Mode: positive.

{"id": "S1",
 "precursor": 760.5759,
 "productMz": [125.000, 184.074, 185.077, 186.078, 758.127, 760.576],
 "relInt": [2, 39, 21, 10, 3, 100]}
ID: Likely the lipid PC 34:2 (C42H80NO8P, [M+H]+). The selected precursor is its M+2 isotope peak. Confidence 0.89. Retention time: 6.4 min.

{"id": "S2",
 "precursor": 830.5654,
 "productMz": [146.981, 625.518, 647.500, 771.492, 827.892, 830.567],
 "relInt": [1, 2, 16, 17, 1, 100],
 "label": ["C2H5NaO4P+", "", "", "C43H73NaO8P+ (C3H9N lost)", "", "precursor"]}
ID: Ion C46H82NNaO8P+, likely [M+Na]+ of C46H82NO8P; structure open. Likely class: Glycerophospholipids. Confidence 0.75. Retention time: 6.5 min.

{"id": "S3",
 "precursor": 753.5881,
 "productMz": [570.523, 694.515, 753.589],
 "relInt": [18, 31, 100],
 "label": ["", "C38H74NNaO6P+ (C3H9N lost)", "precursor"]}
ID: Likely the lipid SM 36:1;O2 (C41H83N2O6P, [M+Na]+). Confidence 0.90. Retention time: 6.6 min.

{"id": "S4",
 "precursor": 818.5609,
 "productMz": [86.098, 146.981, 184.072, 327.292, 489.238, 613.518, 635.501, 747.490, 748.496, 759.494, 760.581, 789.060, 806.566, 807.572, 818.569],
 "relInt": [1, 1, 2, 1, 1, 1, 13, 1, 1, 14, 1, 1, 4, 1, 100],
 "label": ["C5H12N+", "C2H5NaO4P+", "", "", "", "", "", "C41H73NaO8P+ (C4H9N lost)", "C40H72NNaO8P+ (C5H10 lost)", "C42H73NaO8P+ (C3H9N lost)", "", "", "", "", "precursor"]}
ID: Tentative composition C45H82NNaO8P+. Retention time: 6.6 min.

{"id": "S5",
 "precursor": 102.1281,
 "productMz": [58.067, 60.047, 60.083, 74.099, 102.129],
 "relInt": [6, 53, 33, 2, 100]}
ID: Tentative composition C6H16N+. Retention time: 6.8 min.

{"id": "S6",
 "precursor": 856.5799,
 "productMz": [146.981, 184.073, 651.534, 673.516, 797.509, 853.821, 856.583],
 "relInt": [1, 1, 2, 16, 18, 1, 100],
 "label": ["", "", "", "", "C45H75NaO8P+ (C3H9N lost)", "", "precursor"]}
ID: Ion C48H84NNaO8P+, likely [M+Na]+ of C48H84NO8P; structure open. Likely class: Glycerophospholipids. Confidence 0.88. Retention time: 6.9 min.

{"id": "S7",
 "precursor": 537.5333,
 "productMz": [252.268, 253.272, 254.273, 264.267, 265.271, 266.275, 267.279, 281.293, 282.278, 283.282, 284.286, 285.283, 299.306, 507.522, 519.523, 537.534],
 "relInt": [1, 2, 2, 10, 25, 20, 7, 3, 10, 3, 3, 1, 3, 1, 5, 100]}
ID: Tentative composition C34H69N2O2+. Retention time: 7.2 min.

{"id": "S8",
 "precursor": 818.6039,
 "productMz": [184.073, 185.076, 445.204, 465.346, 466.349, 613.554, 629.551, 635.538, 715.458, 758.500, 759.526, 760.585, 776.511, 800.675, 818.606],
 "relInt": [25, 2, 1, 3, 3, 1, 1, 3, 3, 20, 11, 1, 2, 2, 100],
 "label": ["C5H15NO4P+", "", "", "", "", "", "", "", "", "", "C45H76O7P+ (C3H9N lost)", "", "", "", "precursor"]}
ID: Tentatively the lipid PC O-40:7 (C48H84NO7P, [M+H]+). A better scan would help confirm this. Confidence 0.70. Retention time: 7.3 min.

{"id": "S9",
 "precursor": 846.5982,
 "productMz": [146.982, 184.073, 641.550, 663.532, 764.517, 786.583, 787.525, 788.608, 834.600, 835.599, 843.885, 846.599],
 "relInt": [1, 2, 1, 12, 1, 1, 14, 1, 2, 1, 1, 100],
 "label": ["", "", "", "", "", "", "C44H77NaO8P+ (C3H9N lost)", "", "", "", "", "precursor"]}
ID: Tentative composition C47H86NNaO8P+. Retention time: 7.3 min.

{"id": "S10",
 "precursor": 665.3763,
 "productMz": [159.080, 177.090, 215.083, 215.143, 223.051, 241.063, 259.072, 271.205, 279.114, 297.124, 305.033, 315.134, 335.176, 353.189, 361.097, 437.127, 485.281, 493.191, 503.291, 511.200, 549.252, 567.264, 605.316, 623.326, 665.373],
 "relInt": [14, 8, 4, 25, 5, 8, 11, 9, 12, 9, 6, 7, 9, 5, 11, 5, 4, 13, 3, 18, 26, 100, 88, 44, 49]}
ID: Precursor loses C3H6 to 623.326. Candidate ion formulas, none certain: C36H59O7P2+, score 0.16. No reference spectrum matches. Retention time: 7.3 min.

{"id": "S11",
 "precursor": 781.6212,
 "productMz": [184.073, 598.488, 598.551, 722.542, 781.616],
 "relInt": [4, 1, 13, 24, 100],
 "label": ["", "", "", "C40H78NNaO6P+ (C3H9N lost)", "precursor"]}
ID: Ion C43H87N2NaO6P+, likely [M+Na]+ of C43H87N2O6P; structure open. Likely class: Sphingolipids. Confidence 0.90. Retention time: 7.3 min.

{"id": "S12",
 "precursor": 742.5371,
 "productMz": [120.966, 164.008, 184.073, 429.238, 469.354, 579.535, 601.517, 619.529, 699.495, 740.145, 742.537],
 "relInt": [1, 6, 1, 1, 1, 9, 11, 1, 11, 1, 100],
 "label": ["", "C2H8NNaO4P+", "", "C20H39NaO6P+", "", "", "C37H70NaO4+ (C2H8NO4P lost)", "C37H72NaO5+ (C2H6NO3P lost)", "C37H73NaO8P+ (C2H5N lost)", "", "precursor"]}
ID: Tentative composition C39H78NNaO8P+. Likely class: Glycerophospholipids. Confidence 0.87. Retention time: 7.4 min.

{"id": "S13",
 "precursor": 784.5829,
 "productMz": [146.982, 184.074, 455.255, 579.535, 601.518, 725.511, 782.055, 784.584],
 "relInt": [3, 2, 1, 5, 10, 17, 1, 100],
 "label": ["C2H5NaO4P+", "", "", "", "", "C39H75NaO8P+ (C3H9N lost)", "", "precursor"]}
ID: Tentative composition C42H84NNaO8P+. Likely class: Glycerophospholipids. Confidence 0.63. Retention time: 7.4 min.

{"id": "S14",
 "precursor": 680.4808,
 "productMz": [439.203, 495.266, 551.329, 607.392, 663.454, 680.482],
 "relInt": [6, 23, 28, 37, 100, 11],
 "label": ["C26H32O4P+", "C30H40O4P+ (C12H27N lost)", "C34H48O4P+ (C8H19N lost)", "C38H56O4P+ (C4H11N lost)", "C42H64O4P+ (NH3 lost)", "precursor"]}
ID: [M+NH4]+ of C42H63O4P, probably Tris(2,4-di-tert-butylphenyl)phosphate, CC(C)(C)c1ccc(OP(=O)(Oc2ccc(C(C)(C)C)cc2C(C)(C)C)Oc2ccc(C(C)(C)C)cc2C(C)(C)C)c(C(C)(C)C)c1. Likely class: Organic phosphoric acids and derivatives. Confidence 0.73. Retention time: 7.6 min.
Ranked candidates for C42H63O4P [M+NH4]+: Tris(2,4-di-tert-butylphenyl)phosphate, CC(C)(C)c1ccc(OP(=O)(Oc2ccc(C(C)(C)C)cc2C(C)(C)C)Oc2ccc(C(C)(C)C)cc2C(C)(C)C)c(C(C)(C)C)c1 0.73; tris(3,5-ditert-butylphenyl) phosphate, CC(C)(C)c1cc(OP(=O)(Oc2cc(C(C)(C)C)cc(C(C)(C)C)c2)Oc2cc(C(C)(C)C)cc(C(C)(C)C)c2)cc(C(C)(C)C)c1 0.04; other 0.23

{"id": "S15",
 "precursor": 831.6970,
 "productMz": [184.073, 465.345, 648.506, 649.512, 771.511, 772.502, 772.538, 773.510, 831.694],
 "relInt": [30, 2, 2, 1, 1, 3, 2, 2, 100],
 "label": ["C5H15NO4P+", "C23H50N2O5P+", "", "", "", "", "", "", "precursor"]}
ID: Tentatively the lipid SM 42:1;O3 (C47H95N2O7P, [M+H]+). Confidence 0.54. Retention time: 7.7 min.

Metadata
Organism or sample type: Ovis aries
Treatment: gestational BPA
Dose: high
Material: plasma
Data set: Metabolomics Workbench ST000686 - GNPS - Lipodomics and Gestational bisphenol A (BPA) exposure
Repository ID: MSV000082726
